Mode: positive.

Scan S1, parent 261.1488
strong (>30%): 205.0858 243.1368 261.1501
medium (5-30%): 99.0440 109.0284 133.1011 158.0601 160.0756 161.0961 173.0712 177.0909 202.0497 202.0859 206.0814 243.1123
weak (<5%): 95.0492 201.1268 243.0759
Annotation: Precursor loses C4H8 to 205.0858, C2H4O2 to 201.1268. Low-mass fragments fit 133.1011 C10H13+, 109.0284 C6H5O2+, 99.0440 C5H7O2+, 95.0492 C6H7O+. No confident formula. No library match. Elutes at 4.3 min.

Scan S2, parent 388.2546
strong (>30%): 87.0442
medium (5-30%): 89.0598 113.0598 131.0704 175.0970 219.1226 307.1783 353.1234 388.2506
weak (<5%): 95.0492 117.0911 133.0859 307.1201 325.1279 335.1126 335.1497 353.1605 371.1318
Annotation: Tentatively Octaethylene glycol, OCCOCCOCCOCCOCCOCCOCCOCCO (C16H34O9, [M+NH4]+). Elutes at 4.3 min.
Peaks: 388.2506 = C16H38NO9+ (precursor); 175.0970 = C8H15O4+; 133.0859 = C6H13O3+; 131.0704 = C6H11O3+; 113.0598 = C6H9O2+; 89.0598 = C4H9O2+; 87.0442 = C4H7O2+
Structure candidates for C16H34O9 [M+NH4]+, most likely first: Octaethylene glycol, OCCOCCOCCOCCOCCOCCOCCOCCO: 56%; none of these: 44%

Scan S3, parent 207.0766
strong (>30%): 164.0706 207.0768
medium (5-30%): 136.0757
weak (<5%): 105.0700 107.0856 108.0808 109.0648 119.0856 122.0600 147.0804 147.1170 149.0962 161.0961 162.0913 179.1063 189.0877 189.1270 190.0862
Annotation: Tentative composition C10H11N2O3+. A better scan would help confirm this. Elutes at 4.3 min.
Peaks: 207.0768 = C10H11N2O3+ (precursor); 164.0706 = C9H10NO2+ (loss of HNCO); 136.0757 = C8H10NO+ (loss of C2HNO2); 122.0600 = C7H8NO+ (loss of C3H3NO2); 108.0808 = C7H10N+ (loss of C3HNO3)

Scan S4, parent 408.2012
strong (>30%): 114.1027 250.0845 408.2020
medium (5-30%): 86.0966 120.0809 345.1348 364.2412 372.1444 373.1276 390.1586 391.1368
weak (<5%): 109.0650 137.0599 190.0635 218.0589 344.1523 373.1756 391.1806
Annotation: Low-mass fragments fit 137.0599 C8H9O2+, 120.0809 C8H10N+, 114.1027 C5H12N3+, 109.0650 C7H9O+, 86.0966 C5H12N+. Often a marker: 86.0966 (leucine or isoleucine immonium); isomers are possible. No confident formula. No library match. Elutes at 4.3 min.

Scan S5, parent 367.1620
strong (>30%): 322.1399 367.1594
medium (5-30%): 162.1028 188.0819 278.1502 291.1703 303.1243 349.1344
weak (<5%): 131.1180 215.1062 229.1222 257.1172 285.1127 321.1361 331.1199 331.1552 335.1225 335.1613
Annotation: Tentative composition C16H23N4O6+. A better scan would help confirm this. Elutes at 4.4 min.
Peaks: 367.1594 = C16H23N4O6+ (precursor); 322.1399 = C15H20N3O5+ (loss of CH3NO); 278.1502 = C14H20N3O3+ (loss of C2H3NO3); 188.0819 = C10H10N3O+; 162.1028 = C9H12N3+; 131.1180 = C6H15N2O+

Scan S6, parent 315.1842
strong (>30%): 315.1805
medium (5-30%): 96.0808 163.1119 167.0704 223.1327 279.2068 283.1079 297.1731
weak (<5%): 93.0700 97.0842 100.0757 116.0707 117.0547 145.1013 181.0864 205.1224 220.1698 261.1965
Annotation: Precursor loses H2O to 297.1731, HCl to 279.2068. Low-mass fragments fit 163.1119 C11H15O+, 145.1013 C11H13+, 116.0707 C5H10NO2+, 100.0757 C5H10NO+, 96.0808 C6H10N+, 93.0700 C7H9+. No confident formula. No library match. Elutes at 4.4 min.

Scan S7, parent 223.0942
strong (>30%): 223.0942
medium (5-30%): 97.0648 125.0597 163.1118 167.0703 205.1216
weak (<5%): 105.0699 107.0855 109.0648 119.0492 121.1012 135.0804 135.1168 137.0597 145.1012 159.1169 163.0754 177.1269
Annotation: Ion C10H16NaO4+, likely [M+Na]+ of C10H16O4; structure open. Elutes at 4.4 min.
Peaks: 223.0942 = C10H16NaO4+ (precursor); 167.0703 = C9H11O3+ (loss of CH5NaO); 163.0754 = C10H11O2+ (loss of H5NaO2); 137.0597 = C8H9O2+ (loss of C2H7NaO2); 135.0804 = C9H11O+ (loss of CH5NaO3); 125.0597 = C7H9O2+ (loss of C3H7NaO2); 121.1012 = C9H13+; 119.0492 = C8H7O+; 109.0648 = C7H9O+; 107.0855 = C8H11+; 105.0699 = C8H9+; 97.0648 = C6H9O+

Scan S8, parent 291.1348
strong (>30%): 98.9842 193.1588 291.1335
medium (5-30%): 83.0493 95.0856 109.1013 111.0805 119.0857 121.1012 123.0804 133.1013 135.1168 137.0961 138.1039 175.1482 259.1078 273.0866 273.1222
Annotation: Tentative composition C15H19N2O4+. Elutes at 4.4 min.

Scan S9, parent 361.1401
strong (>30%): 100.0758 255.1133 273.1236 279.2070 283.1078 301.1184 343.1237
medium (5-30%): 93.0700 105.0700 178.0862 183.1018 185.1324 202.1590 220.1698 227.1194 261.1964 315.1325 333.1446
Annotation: Precursor loses CO to 333.1446, C2H4O2 to 301.1184. Formula candidates: C18H21N2O6+ (score 0.66, explains 70%). The first would be C18H20N2O6 as [M+H]+. If C18H21N2O6+: fragment formulas: 333.1446 C17H21N2O5+, 301.1184 C16H17N2O4+, 283.1078 C16H15N2O3+, 273.1236 C15H17N2O3+, 255.1133 C15H15N2O2+, 185.1324 C14H17+, 183.1018 C10H15O3+, 178.0862 C10H12NO2+, 105.0700 C8H9+, 100.0758 C5H10NO+, 93.0700 C7H9+. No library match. Elutes at 4.5 min.

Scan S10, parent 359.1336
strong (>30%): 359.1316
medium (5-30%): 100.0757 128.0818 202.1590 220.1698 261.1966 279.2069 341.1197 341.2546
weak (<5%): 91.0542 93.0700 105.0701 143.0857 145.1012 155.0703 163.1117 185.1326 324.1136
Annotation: Low-mass fragments fit 163.1117 C11H15O+, 155.0703 C8H11O3+, 145.1012 C11H13+, 143.0857 C11H11+, 128.0818 C5H10N3O+, 105.0701 C8H9+, 100.0757 C5H10NO+, 93.0700 C7H9+, 91.0542 C7H7+. Often a marker: 91.0542 (benzyl or tropylium); isomers are possible. No confident formula. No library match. Elutes at 4.5 min.

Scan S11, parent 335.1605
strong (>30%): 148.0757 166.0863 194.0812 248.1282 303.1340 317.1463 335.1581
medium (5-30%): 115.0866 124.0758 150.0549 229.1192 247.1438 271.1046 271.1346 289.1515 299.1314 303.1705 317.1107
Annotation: Tentative composition C17H23N2O5+. Elutes at 4.5 min.
Peaks: 335.1581 = C17H23N2O5+ (precursor); 303.1340 = C16H19N2O4+ (loss of CH4O); 248.1282 = C14H18NO3+ (loss of C3H5NO2); 247.1438 = C14H19N2O2+ (loss of C3H4O3); 229.1192 = C10H17N2O4+; 194.0812 = C10H12NO3+; 166.0863 = C9H12NO2+; 150.0549 = C8H8NO2+; 148.0757 = C9H10NO+; 124.0758 = C7H10NO+; 115.0866 = C5H11N2O+

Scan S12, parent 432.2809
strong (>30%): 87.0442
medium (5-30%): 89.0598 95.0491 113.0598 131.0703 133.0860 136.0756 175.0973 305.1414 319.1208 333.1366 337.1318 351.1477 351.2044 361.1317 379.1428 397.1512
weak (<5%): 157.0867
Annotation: Likely Nonaethylene glycol, OCCOCCOCCOCCOCCOCCOCCOCCOCCO or a close isomer (C18H38O10, [M+NH4]+). Elutes at 4.6 min.
Peaks: 175.0973 = C8H15O4+; 157.0867 = C8H13O3+; 133.0860 = C6H13O3+; 131.0703 = C6H11O3+; 113.0598 = C6H9O2+; 95.0491 = C6H7O+; 89.0598 = C4H9O2+; 87.0442 = C4H7O2+
Structure candidates for C18H38O10 [M+NH4]+, most likely first: Nonaethylene glycol, OCCOCCOCCOCCOCCOCCOCCOCCOCCO: 37%; none of these: 63%

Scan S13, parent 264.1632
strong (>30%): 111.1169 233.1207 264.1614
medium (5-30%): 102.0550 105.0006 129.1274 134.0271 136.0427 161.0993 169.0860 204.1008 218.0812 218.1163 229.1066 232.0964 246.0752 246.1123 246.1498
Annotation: Ion C12H26NO3S+, likely [M+H]+ of C12H25NO3S; structure open. Class: Carboxylic acids and derivatives. Elutes at 4.7 min.
Peaks: 264.1614 = C12H26NO3S+ (precursor); 233.1207 = C11H21O3S+ (loss of CH5N); 161.0993 = C8H17OS+; 136.0427 = C4H10NO2S+; 134.0271 = C4H8NO2S+; 129.1274 = C8H17O+; 111.1169 = C8H15+; 105.0006 = C3H5O2S+; 102.0550 = C4H8NO2+

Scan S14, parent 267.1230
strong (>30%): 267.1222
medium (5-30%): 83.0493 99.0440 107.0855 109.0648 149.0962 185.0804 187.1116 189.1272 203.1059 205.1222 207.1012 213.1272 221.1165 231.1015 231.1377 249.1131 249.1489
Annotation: Ion formula C14H19O5+; adduct and structure open. Elutes at 4.7 min.
Peaks: 267.1222 = C14H19O5+ (precursor); 231.1015 = C14H15O3+ (loss of 2 H2O); 221.1165 = C13H17O3+ (loss of CH2O2); 207.1012 = C12H15O3+ (loss of C2H4O2); 205.1222 = C13H17O2+ (loss of CH2O3); 203.1059 = C13H15O2+ (loss of CH2O2 + H2O); 189.1272 = C13H17O+ (loss of CH2O4); 187.1116 = C13H15O+ (loss of CH4O4); 185.0804 = C9H13O4+ (loss of C5H6O); 149.0962 = C10H13O+; 109.0648 = C7H9O+; 107.0855 = C8H11+; 99.0440 = C5H7O2+; 83.0493 = C5H7O+

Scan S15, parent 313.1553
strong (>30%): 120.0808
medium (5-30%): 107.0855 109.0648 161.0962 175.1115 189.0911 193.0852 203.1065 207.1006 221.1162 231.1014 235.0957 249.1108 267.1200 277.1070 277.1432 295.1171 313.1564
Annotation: Ion C18H21N2O3+, likely [M+H]+ of C18H20N2O3; structure open. A better scan would help confirm this. Elutes at 4.7 min.
Peaks: 313.1564 = C18H21N2O3+ (precursor); 231.1014 = C14H15O3+ (loss of C4H6N2); 221.1162 = C13H17O3+ (loss of C5H4N2); 207.1006 = C12H15O3+; 203.1065 = C13H15O2+; 193.0852 = C11H13O3+; 189.0911 = C12H13O2+; 175.1115 = C12H15O+; 161.0962 = C11H13O+; 120.0808 = C8H10N+; 109.0648 = C7H9O+; 107.0855 = C8H11+
Structure candidates for C18H20N2O3 [M+H]+, most likely first: Phe-Phe, NC(Cc1ccccc1)C(=O)NC(Cc1ccccc1)C(=O)O: 41%; none of these: 59%

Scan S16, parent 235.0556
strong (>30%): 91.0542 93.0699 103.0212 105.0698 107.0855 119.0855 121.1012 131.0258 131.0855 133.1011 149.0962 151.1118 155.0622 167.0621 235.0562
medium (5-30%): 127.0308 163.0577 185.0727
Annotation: Tentative composition C10H16ClO2S+. Elutes at 4.7 min.
Peaks: 235.0562 = C10H16ClO2S+ (precursor); 185.0727 = C10H14ClO+ (loss of H2OS); 167.0621 = C10H12Cl+ (loss of H4O2S); 163.0577 = C10H11S+ (loss of H5ClO2); 155.0622 = C9H12Cl+ (loss of CH4O2S); 151.1118 = C10H15O+ (loss of HClOS); 149.0962 = C10H13O+ (loss of H3ClOS); 133.1011 = C10H13+; 131.0855 = C10H11+; 131.0258 = C6H8ClO+; 127.0308 = C7H8Cl+; 121.1012 = C9H13+; 119.0855 = C9H11+; 107.0855 = C8H11+; 105.0698 = C8H9+; 103.0212 = C4H7OS+; 93.0699 = C7H9+; 91.0542 = C7H7+
Structure candidates for C10H15ClO2S [M+H]+, most likely first: O=S1(=O)CC23CCCCC2(CC3)C1Cl: 21%; CC1(C)C2CCC1(CS(=O)Cl)C(=O)C2: 6%; CC12CCC(CC1=O)C2(C)CS(=O)Cl: 4%; none of these: 69%

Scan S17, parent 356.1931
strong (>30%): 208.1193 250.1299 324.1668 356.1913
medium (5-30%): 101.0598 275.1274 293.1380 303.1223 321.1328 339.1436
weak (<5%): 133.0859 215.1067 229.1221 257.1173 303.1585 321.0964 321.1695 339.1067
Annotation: Tentative composition C14H30NO9+. A better scan would help confirm this. Elutes at 4.7 min.

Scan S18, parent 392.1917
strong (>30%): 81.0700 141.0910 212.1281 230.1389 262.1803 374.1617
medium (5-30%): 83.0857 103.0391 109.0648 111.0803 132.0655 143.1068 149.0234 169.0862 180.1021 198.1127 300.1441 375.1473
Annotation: Tentative composition C17H30NO9+. Elutes at 4.7 min.
Peaks: 300.1441 = C14H22NO6+ (loss of C3H8O3); 262.1803 = C16H24NO2+; 230.1389 = C11H20NO4+; 212.1281 = C11H18NO3+; 198.1127 = C10H16NO3+; 180.1021 = C10H14NO2+; 169.0862 = C9H13O3+; 149.0234 = C8H5O3+; 143.1068 = C8H15O2+; 141.0910 = C8H13O2+; 132.0655 = C5H10NO3+; 111.0803 = C7H11O+; 109.0648 = C7H9O+; 103.0391 = C4H7O3+; 83.0857 = C6H11+; 81.0700 = C6H9+

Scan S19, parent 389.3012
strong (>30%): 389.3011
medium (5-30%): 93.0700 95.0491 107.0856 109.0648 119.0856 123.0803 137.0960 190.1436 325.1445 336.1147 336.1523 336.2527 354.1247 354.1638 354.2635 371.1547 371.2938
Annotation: Ion C20H41N2O5+, likely [M+H]+ of C20H40N2O5; structure open. A better scan would help confirm this. Elutes at 4.7 min.
Peaks: 389.3011 = C20H41N2O5+ (precursor); 354.2635 = C20H36NO4+ (loss of H2O + NH3); 336.2527 = C20H34NO3+ (loss of 2 H2O + NH3); 190.1436 = C9H20NO3+; 137.0960 = C9H13O+; 123.0803 = C8H11O+; 119.0856 = C9H11+; 109.0648 = C7H9O+; 107.0856 = C8H11+; 95.0491 = C6H7O+; 93.0700 = C7H9+

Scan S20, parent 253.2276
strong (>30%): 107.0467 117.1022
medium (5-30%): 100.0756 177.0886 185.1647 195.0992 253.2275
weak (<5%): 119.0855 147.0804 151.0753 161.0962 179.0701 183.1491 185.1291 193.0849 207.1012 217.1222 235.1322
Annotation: Tentative composition C15H29N2O+. This spectrum alone may not be enough to confirm it. Much of the strong signal is not assigned to this ion. Elutes at 4.8 min.

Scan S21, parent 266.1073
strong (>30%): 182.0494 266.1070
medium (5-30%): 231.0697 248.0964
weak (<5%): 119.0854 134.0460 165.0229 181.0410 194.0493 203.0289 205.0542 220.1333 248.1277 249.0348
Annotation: [M+H]+ of C11H15N5OS, probably CSc1nc(NCC=C(C)CO)c2[nH]cnc2n1. Class: Imidazopyrimidines. Elutes at 4.8 min.
Peaks: 266.1070 = C11H16N5OS+ (precursor); 248.0964 = C11H14N5S+ (loss of H2O); 231.0697 = C11H11N4S+ (loss of H2O + NH3); 182.0494 = C6H8N5S+ (loss of C5H8O)
Structure candidates for C11H15N5OS [M+H]+, most likely first: CSc1nc(NCC=C(C)CO)c2[nH]cnc2n1: 80%; none of these: 20%

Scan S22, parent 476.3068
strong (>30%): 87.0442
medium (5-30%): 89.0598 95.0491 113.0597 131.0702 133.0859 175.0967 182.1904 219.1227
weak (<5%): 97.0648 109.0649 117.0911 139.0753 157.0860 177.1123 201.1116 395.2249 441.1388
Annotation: [M+NH4]+ of C20H42O11, probably decaethylene glycol, OCCOCCOCCOCCOCCOCCOCCOCCOCCOCCO. Class: Organooxygen compounds. Elutes at 4.8 min.
Peaks: 219.1227 = C10H19O5+; 182.1904 = C12H24N+; 175.0967 = C8H15O4+; 133.0859 = C6H13O3+; 131.0702 = C6H11O3+; 113.0597 = C6H9O2+; 95.0491 = C6H7O+; 89.0598 = C4H9O2+; 87.0442 = C4H7O2+
Structure candidates for C20H42O11 [M+NH4]+, most likely first: decaethylene glycol, OCCOCCOCCOCCOCCOCCOCCOCCOCCOCCO: 72%; COC(COCCOCCOCCOCCOCCOCCOCCOCCO)OC: 3%; none of these: 25%

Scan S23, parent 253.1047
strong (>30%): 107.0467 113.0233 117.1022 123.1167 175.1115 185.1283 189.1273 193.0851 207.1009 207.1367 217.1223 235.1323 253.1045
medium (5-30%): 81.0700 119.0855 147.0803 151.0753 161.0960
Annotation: Ion C11H18NaO5+, likely [M+Na]+ of C11H18O5; structure open. Another ion of the same compound would help confirm this. Elutes at 4.8 min.
Peaks: 253.1045 = C11H18NaO5+ (precursor); 193.0851 = C11H13O3+ (loss of H5NaO2); 161.0960 = C11H13O+ (loss of H5NaO4); 151.0753 = C9H11O2+; 147.0803 = C10H11O+; 123.1167 = C9H15+; 119.0855 = C9H11+; 113.0233 = C5H5O3+; 107.0467 = C5H8NaO+; 81.0700 = C6H9+

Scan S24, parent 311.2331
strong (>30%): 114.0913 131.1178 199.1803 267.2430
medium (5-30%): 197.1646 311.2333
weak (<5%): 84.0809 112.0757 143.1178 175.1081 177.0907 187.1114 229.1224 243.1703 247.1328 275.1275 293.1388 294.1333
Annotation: Precursor loses CO2 to 267.2430. Formula candidates: C17H31N2O3+ (score 0.55, explains 79%). If C17H31N2O3+: assigned ions: 267.2430 C16H31N2O+, 199.1803 C11H23N2O+, 197.1646 C11H21N2O+, 175.1081 C7H15N2O3+, 143.1178 C7H15N2O+, 131.1178 C6H15N2O+, 114.0913 C6H12NO+. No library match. Elutes at 4.8 min.

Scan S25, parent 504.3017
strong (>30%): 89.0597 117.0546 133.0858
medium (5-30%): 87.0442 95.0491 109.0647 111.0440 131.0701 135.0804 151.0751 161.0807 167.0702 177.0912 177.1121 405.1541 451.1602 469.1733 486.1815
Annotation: [M+NH4]+ of C21H42O12; a weak lead is COC(=O)COCCOCCOCCOCCOCCOCCOCCOCCOCCO or something close to it. Class: Carboxylic acids and derivatives. Elutes at 4.8 min.
Peaks: 177.1121 = C8H17O4+; 177.0912 = C11H13O2+; 167.0702 = C9H11O3+; 161.0807 = C7H13O4+; 151.0751 = C9H11O2+; 135.0804 = C9H11O+; 133.0858 = C6H13O3+; 131.0701 = C6H11O3+; 117.0546 = C5H9O3+; 111.0440 = C6H7O2+; 109.0647 = C7H9O+; 95.0491 = C6H7O+; 89.0597 = C4H9O2+; 87.0442 = C4H7O2+
Structure candidates for C21H42O12 [M+NH4]+, most likely first: COC(=O)COCCOCCOCCOCCOCCOCCOCCOCCOCCO: 30%; none of these: 70%

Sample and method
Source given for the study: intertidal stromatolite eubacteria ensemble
Mass spectrometer: Q Exactive
Run details: method: C18 reverse phase, positive ESI, Q Exactive; setting: marine water; material: pool water (dissolved organic matter); site: S9
Dataset: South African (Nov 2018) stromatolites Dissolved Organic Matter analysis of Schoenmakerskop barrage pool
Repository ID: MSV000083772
